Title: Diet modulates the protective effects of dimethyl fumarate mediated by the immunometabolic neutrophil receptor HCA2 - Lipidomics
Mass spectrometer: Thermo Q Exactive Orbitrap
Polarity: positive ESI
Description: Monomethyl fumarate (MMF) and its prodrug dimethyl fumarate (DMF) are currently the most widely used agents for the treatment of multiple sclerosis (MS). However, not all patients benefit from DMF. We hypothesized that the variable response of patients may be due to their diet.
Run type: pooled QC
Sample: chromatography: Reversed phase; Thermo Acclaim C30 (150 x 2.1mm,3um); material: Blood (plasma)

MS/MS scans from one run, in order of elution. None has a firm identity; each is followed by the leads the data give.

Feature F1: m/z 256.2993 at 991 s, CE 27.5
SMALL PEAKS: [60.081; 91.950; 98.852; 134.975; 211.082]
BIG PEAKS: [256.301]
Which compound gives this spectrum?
Ion formula C17H38N+; adduct and structure open.

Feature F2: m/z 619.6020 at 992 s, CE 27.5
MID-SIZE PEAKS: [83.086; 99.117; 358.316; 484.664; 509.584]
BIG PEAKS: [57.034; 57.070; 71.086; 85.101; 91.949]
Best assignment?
Ion formula probably C41H79O3+. This ion alone may not settle the call.
Assigned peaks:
57.034 = C3H5O+
57.070 = C4H9+
71.086 = C5H11+
83.086 = C6H11+
85.101 = C6H13+
99.117 = C7H15+

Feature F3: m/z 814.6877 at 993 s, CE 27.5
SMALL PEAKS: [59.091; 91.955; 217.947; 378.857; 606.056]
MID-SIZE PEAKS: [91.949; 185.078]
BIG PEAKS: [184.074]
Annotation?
[M+H]+ of SM 42:2;O2, C47H93N2O6P. What was isolated is the M+1 isotope of that ion.

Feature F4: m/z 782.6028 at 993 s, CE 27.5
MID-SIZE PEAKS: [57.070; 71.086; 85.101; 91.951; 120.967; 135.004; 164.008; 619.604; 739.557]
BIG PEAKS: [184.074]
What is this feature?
Ion formula probably C43H86NNaO7P+. The spectrum may be mixed.
Assigned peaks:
57.070 = C4H9+
71.086 = C5H11+
85.101 = C6H13+
164.008 = C2H8NNaO4P+

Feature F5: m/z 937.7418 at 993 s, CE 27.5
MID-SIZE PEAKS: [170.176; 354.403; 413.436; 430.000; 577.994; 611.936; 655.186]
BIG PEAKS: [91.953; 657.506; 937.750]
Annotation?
Ion formula C57H102NaO8+; adduct and structure open. This scan alone may not settle the call.

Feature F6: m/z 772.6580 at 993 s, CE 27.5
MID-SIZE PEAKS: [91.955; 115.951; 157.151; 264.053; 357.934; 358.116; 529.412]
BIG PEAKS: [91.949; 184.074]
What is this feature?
Tentatively the lipid PE O-40:0 (C45H92NO7P, [M+H-H2O]+).
Assigned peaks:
184.074 = C5H15NO4P+

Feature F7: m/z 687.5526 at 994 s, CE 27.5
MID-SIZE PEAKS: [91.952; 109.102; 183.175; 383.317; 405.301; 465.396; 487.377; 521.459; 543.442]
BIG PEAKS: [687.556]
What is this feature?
Ion formula probably C41H76NaO6+.
Assigned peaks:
109.102 = C8H13+
183.175 = C12H23O+
487.377 = C29H52NaO4+
543.442 = C33H60NaO4+ (C8H16O2 lost)
687.556 = precursor

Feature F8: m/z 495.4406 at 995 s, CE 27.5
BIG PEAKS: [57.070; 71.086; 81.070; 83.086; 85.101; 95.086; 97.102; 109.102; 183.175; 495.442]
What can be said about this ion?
Ion formula probably C31H59O4+.
Assigned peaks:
57.070 = C4H9+
71.086 = C5H11+
81.070 = C6H9+
83.086 = C6H11+
85.101 = C6H13+
95.086 = C7H11+
97.102 = C7H13+
109.102 = C8H13+
183.175 = C12H23O+
495.442 = precursor

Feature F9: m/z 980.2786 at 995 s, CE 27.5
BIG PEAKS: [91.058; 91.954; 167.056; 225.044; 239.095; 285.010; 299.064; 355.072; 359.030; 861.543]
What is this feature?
Reads as siloxane background ion.

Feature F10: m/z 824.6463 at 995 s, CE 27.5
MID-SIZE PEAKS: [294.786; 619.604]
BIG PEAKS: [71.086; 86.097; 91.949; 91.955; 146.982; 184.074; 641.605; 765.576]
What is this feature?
Ion formula probably C46H92NNaO7P+. Likely class: Glycerophospholipids. This ion alone may not settle the call.
Assigned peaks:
71.086 = C5H11+
86.097 = C5H12N+
146.982 = C2H5NaO4P+
765.576 = C43H83NaO7P+ (C3H9N lost)

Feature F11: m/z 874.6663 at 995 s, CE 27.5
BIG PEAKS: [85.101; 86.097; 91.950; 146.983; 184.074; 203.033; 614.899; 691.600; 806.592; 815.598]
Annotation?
Ion formula probably C50H94NNaO7P+. This scan alone may not settle the call.
Assigned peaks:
85.101 = C6H13+
86.097 = C5H12N+
146.983 = C2H5NaO4P+
815.598 = C47H85NaO7P+ (C3H9N lost)

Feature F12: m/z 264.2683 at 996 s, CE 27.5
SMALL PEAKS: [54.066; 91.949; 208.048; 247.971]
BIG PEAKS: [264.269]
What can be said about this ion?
Ion formula C18H34N+; adduct and structure open. This scan alone may not settle the call.

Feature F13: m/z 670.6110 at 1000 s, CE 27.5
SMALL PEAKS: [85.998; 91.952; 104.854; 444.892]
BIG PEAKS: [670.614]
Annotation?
Ion formula C42H81NNaO3+; adduct and structure open. This ion alone may not settle the call.

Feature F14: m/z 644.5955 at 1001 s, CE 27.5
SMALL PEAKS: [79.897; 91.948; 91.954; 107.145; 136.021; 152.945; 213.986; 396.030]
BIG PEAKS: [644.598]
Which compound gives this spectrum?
Reads as inorganic or metal-containing ion.

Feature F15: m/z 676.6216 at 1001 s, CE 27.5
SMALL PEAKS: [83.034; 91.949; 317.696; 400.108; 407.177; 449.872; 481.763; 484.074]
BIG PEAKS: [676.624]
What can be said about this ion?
Ion formula probably C41H83NNaO4+. This ion alone may not settle the call.
